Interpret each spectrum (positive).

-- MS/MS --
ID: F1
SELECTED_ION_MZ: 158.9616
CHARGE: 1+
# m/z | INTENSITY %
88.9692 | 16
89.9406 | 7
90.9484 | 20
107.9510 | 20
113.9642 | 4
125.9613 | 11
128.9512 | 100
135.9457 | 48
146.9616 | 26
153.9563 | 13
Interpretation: Reads as inorganic or metal-containing ion. Confidence 0.80. RT 2.5 min.

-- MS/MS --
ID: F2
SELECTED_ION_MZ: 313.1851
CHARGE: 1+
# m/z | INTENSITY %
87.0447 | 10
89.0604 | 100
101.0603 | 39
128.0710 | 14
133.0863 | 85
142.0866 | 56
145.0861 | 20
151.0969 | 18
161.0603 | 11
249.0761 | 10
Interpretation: Fragments with one fitting formula: 101.0603 C5H9O2+, 89.0604 C4H9O2+, 87.0447 C4H7O2+. Possible markers: 89.0604 (polyethylene glycol unit). No confident formula. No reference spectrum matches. RT 2.5 min.

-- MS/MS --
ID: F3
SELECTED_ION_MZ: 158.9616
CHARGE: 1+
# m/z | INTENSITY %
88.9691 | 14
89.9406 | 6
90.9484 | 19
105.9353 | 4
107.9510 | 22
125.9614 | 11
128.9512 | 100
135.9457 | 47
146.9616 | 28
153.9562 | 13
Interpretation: Reads as inorganic or metal-containing ion. Confidence 0.80. RT 2.6 min.

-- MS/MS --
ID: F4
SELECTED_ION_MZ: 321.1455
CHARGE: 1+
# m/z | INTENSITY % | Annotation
178.0500 | 8 | C9H8NO3+
215.1193 | 7 | C13H15N2O+
242.1063 | 7 | 
243.1136 | 30 | C14H15N2O2+ (loss of C2H6O3)
261.1231 | 19 | 
271.1082 | 27 | C15H15N2O3+ (loss of CH6O2)
289.1186 | 100 | C15H17N2O4+ (loss of CH4O)
303.0988 | 14 | 
303.1367 | 24 | C16H19N2O4+ (loss of H2O)
321.1465 | 81 | precursor
Interpretation: Ion C16H21N2O5+, likely [M+H]+ of C16H20N2O5; structure open. Confidence 0.72. RT 2.6 min.

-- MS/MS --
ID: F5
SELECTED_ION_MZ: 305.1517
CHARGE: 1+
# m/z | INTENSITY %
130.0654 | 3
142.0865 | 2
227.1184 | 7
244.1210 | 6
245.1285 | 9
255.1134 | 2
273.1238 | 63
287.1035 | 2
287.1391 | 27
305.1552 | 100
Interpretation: No confident formula. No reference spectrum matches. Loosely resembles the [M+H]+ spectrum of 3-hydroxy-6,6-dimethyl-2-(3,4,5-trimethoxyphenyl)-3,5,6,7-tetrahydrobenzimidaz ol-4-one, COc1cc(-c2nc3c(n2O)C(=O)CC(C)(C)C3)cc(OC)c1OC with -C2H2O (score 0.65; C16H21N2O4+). RT 2.7 min.

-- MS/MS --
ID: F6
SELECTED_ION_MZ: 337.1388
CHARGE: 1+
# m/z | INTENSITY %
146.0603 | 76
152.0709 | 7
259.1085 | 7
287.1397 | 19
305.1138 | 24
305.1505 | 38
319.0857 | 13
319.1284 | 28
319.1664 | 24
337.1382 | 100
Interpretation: Neutral losses: H2O to 319.1284, CH4O to 305.1138. No confident formula. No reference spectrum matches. RT 2.7 min.

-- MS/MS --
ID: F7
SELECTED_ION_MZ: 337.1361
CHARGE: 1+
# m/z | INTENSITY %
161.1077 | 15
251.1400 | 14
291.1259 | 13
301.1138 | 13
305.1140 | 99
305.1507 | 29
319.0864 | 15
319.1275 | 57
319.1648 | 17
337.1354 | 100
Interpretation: Neutral losses: H2O to 319.1275. Fragments with one fitting formula: 161.1077 C10H13N2+. No confident formula. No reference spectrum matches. RT 2.9 min.

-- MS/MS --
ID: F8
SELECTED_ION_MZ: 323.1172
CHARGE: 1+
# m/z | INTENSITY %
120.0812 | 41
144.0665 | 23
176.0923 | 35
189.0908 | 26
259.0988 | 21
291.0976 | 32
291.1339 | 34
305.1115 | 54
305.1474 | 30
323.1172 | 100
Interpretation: Fragments with one fitting formula: 144.0665 C6H10NO3+, 120.0812 C8H10N+. Possible markers: 120.0812 (phenylalanine immonium). No confident formula. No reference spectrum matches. RT 3.0 min.

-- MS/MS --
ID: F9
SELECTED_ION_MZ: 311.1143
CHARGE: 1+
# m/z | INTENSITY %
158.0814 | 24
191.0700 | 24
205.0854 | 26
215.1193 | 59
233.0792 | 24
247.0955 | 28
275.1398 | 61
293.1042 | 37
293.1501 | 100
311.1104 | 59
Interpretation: Neutral losses: H2O to 293.1042. No confident formula. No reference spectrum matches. RT 3.0 min.

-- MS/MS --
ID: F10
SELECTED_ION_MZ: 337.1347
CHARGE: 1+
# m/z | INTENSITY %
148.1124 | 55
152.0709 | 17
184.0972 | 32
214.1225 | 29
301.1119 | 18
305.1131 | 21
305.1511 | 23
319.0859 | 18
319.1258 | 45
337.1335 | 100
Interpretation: Neutral losses: H2O to 319.1258. Fragments with one fitting formula: 148.1124 C10H14N+. No confident formula. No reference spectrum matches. RT 3.0 min.

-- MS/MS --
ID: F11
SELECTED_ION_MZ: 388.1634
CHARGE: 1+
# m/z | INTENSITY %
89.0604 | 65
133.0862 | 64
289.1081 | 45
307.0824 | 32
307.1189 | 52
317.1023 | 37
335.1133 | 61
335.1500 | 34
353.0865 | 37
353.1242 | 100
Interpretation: Reads as metal adduct ion. Confidence 0.63. RT 3.0 min.

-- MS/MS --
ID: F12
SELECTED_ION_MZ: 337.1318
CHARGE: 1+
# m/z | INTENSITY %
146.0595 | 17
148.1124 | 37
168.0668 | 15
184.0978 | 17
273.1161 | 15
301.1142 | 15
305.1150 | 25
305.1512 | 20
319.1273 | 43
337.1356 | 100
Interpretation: Neutral losses: CH2O2 + H2O to 273.1161. Fragments with one fitting formula: 168.0668 C8H10NO3+, 148.1124 C10H14N+. No confident formula. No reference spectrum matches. RT 3.0 min.

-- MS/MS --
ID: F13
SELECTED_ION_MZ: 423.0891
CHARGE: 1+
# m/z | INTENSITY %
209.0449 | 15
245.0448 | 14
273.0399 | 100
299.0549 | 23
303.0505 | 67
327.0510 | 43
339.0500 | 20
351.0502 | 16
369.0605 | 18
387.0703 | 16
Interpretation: Neutral losses: 2 H2O to 387.0703. Candidate ion formulas, none certain: C17H20NaO11+, score 0.50. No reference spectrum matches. RT 3.0 min.

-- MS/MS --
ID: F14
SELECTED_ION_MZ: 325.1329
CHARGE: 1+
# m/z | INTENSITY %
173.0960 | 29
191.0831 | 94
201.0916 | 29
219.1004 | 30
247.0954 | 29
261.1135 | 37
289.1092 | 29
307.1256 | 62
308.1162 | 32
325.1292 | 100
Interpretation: Likely calcium adduct ion: CaC10H27N3O4S+. Confidence 0.59. RT 3.0 min.

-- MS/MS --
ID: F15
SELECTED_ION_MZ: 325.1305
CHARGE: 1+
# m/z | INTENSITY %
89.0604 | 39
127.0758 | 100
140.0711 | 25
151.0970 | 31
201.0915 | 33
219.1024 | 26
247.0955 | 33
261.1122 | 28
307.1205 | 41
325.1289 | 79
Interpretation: Likely calcium adduct ion: CaC13H26O5Na+. Confidence 0.60. RT 3.1 min.

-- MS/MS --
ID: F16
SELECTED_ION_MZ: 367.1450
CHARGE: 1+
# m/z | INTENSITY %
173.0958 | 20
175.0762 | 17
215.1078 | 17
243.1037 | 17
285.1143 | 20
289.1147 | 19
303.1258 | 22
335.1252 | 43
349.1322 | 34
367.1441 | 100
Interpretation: No confident formula. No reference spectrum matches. RT 3.1 min.

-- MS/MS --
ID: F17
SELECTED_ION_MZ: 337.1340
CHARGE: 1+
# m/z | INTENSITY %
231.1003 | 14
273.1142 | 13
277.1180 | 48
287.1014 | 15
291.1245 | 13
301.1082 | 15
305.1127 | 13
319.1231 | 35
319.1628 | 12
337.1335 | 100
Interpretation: Likely calcium adduct ion: CaC17H24NO2Na+. Confidence 0.63. RT 3.1 min.

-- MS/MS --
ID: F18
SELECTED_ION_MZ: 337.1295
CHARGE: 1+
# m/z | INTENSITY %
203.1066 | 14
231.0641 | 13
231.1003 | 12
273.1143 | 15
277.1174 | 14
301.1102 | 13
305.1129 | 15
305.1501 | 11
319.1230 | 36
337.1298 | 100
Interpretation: Ion formula probably C17H21O7+. RT 3.1 min.

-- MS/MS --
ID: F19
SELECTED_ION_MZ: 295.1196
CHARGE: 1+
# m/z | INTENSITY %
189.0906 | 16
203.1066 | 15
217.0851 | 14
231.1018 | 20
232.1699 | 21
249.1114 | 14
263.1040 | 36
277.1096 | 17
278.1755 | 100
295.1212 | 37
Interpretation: Ion formula probably C15H19O6+. RT 3.1 min.

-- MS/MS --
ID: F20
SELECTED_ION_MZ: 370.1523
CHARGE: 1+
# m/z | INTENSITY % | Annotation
243.1021 | 30 | C15H15O3+
271.1343 | 35 | 
275.0928 | 33 | C15H15O5+ (loss of C2H9NO3)
289.1086 | 51 | C16H17O5+ (loss of CH7NO3)
307.1195 | 46 | C16H19O6+ (loss of CH5NO2)
317.1039 | 49 | C17H17O6+ (loss of 2 H2O + NH3)
317.1398 | 36 | 
335.1142 | 100 | C17H19O7+ (loss of H2O + NH3)
335.1508 | 61 | 
353.1254 | 66 | C17H21O8+ (loss of NH3)
Interpretation: Ion C17H24NO8+, likely [M+NH4]+ of C17H20O8; structure open. Confidence 0.85. RT 3.1 min.

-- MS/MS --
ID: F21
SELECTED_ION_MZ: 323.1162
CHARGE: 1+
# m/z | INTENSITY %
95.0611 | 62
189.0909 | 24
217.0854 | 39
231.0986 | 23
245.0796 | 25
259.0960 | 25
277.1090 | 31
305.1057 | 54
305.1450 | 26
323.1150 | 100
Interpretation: Likely calcium adduct ion: CaC13H24O5Na+. Confidence 0.54. RT 3.1 min.

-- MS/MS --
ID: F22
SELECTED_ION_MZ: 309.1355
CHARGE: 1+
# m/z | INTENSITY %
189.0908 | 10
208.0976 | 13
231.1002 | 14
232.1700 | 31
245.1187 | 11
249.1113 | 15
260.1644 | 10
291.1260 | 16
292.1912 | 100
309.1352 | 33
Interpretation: Ion formula probably C16H21O6+. Some main peaks are unassigned, so the spectrum may be mixed. RT 3.1 min.

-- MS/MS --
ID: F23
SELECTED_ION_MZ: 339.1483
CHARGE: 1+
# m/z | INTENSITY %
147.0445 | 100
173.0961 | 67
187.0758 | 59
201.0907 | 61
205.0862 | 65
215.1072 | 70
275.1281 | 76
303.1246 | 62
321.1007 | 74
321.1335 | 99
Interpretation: Likely calcium adduct ion: CaC17H26NO2Na+. Confidence 0.54. RT 3.1 min.

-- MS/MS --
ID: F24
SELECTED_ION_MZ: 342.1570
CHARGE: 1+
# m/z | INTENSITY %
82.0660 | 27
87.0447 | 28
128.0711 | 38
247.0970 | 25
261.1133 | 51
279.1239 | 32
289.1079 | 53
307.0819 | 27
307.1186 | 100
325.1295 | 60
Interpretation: Likely calcium adduct ion: CaC12H30O8+. Confidence 0.62. RT 3.1 min.

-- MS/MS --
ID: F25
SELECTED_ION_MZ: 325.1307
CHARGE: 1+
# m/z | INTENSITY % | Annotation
159.0806 | 34 | C11H11O+
173.0968 | 53 | C12H13O+
191.0704 | 40 | C11H11O3+
201.0916 | 35 | C13H13O2+
215.1068 | 43 | C14H15O2+
219.1012 | 51 | 
247.0950 | 35 | 
261.1138 | 51 | C15H17O4+ (loss of CH2O2 + H2O)
307.1198 | 67 | C16H19O6+ (loss of H2O)
325.1278 | 100 | precursor
Interpretation: Ion C16H21O7+, likely [M+H]+ of C16H20O7; structure open. Confidence 0.89. RT 3.1 min.

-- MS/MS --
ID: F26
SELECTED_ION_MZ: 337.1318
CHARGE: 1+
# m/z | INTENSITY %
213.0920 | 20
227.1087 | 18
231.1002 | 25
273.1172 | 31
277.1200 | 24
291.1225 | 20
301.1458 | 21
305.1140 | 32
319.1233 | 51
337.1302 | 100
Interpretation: Neutral losses: H2O to 319.1233, CH2O2 + H2O to 273.1172. No confident formula. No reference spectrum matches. RT 3.2 min.

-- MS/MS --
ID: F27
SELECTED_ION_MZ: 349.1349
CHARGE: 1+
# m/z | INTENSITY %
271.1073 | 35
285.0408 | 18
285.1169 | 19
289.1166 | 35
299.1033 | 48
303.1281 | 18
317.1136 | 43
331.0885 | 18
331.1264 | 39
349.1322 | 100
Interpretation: Neutral losses: H2O to 331.1264. No confident formula. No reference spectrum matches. RT 3.2 min.

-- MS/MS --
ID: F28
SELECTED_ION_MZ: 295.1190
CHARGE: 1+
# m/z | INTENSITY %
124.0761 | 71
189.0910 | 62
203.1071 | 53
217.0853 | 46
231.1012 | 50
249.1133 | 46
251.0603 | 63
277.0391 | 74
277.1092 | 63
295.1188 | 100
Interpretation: Likely calcium adduct ion: CaC12H24O4Na+. Confidence 0.55. RT 3.2 min.

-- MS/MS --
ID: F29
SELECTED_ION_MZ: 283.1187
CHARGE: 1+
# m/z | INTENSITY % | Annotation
177.0911 | 99 | C11H13O2+
191.1070 | 61 | C12H15O2+ (loss of C2H4O4)
195.1021 | 100 | C11H15O3+ (loss of C3H4O3)
205.0867 | 76 | C12H13O3+ (loss of C2H6O3)
219.1022 | 92 | C13H15O3+ (loss of CH2O2 + H2O)
223.0958 | 60 | 
247.0972 | 64 | C14H15O4+ (loss of 2 H2O)
247.1330 | 64 | 
265.1083 | 84 | C14H17O5+ (loss of H2O)
283.1170 | 99 | precursor
Interpretation: Tentatively CC1CCC2C(=O)C(=O)OC3OC4(C)CCC1C32OO4 or a related isomer (C14H18O6, [M+H]+). Confidence 0.51. RT 3.2 min.
Structure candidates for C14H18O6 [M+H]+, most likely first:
- CC1CCC2C(=O)C(=O)OC3OC4(C)CCC1C32OO4 0.21
- none of these 0.79

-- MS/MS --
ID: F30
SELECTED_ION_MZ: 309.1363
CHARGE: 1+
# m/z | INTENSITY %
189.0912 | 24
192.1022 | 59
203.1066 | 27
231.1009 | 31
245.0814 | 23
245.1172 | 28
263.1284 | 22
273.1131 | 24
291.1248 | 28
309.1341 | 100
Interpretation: No confident formula. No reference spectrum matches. RT 3.2 min.

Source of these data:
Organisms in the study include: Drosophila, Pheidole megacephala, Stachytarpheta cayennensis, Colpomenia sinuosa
Mass spectrometer: Q Exactive
Preparation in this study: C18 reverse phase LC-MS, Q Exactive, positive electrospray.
Sample metadata: material: seawater dissolved organic matter; extract: methanol (100%); method: C18 reverse phase, positive mode, Q Exactive; latitude and longitude as deposited: 21.63 N, 158.04 W
Project: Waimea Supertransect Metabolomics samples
